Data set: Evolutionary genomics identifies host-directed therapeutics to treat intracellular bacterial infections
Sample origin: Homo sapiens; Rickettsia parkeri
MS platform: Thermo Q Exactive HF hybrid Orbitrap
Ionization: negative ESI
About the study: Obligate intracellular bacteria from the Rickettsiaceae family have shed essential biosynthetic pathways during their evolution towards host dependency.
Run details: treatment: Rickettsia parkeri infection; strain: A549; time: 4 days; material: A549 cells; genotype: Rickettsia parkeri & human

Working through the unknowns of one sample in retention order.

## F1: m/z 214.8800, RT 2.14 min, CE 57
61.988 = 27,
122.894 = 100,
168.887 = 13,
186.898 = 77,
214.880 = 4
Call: Reads as inorganic or metal-containing ion.

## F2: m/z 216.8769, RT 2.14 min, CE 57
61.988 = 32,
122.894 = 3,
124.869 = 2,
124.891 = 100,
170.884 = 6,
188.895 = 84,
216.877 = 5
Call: Reads as inorganic or metal-containing ion.

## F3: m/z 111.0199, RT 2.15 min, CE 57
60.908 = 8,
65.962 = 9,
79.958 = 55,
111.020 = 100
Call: Reads as inorganic or metal-containing ion.

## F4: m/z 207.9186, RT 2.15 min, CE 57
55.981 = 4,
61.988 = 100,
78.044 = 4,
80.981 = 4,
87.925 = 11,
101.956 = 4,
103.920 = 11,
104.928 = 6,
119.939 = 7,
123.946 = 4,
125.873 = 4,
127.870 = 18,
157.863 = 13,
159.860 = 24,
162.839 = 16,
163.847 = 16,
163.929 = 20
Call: Reads as inorganic or metal-containing ion.

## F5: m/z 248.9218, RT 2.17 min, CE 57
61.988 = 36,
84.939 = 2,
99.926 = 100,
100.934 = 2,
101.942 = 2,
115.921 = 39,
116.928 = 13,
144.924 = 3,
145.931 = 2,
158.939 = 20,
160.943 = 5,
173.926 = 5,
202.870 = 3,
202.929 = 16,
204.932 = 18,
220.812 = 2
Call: Reads as inorganic or metal-containing ion.

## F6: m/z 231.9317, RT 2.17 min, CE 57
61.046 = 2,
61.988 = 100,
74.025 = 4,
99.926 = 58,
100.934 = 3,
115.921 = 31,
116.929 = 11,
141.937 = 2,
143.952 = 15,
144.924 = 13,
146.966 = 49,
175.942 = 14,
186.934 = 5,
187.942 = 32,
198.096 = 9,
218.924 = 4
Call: Reads as inorganic or metal-containing ion.

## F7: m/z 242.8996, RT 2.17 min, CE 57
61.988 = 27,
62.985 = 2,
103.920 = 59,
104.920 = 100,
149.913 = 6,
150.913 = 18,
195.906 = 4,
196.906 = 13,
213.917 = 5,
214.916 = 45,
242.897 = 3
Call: Reads as inorganic or metal-containing ion.

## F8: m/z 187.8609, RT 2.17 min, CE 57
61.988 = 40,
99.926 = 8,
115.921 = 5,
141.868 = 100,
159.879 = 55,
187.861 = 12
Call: Reads as inorganic or metal-containing ion.

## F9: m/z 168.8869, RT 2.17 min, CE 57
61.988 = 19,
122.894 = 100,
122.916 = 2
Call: Reads as inorganic or metal-containing ion. This scan alone may not settle the call.

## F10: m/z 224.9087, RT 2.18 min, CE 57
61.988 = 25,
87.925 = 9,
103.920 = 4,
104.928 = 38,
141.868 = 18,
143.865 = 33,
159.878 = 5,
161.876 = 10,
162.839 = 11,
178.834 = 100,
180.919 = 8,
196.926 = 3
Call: Reads as inorganic or metal-containing ion. The spectrum may be mixed.

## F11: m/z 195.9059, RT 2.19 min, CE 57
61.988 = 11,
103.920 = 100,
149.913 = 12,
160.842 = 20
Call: Reads as inorganic or metal-containing ion. The spectrum may be mixed.

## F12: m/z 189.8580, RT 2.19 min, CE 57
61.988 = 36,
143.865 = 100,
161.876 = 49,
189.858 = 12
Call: Reads as inorganic or metal-containing ion. This scan alone may not settle the call.

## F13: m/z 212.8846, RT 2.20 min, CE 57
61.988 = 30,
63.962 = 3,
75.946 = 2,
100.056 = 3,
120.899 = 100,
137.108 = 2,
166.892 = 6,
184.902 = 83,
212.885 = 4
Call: Reads as inorganic or metal-containing ion.

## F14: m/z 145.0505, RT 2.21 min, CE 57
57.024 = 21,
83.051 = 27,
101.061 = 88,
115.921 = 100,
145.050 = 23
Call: Composition C6H9O4-; not identified further. The spectrum may be mixed.

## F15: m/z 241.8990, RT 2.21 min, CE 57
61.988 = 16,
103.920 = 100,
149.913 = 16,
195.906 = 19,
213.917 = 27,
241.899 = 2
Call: Reads as inorganic or metal-containing ion.
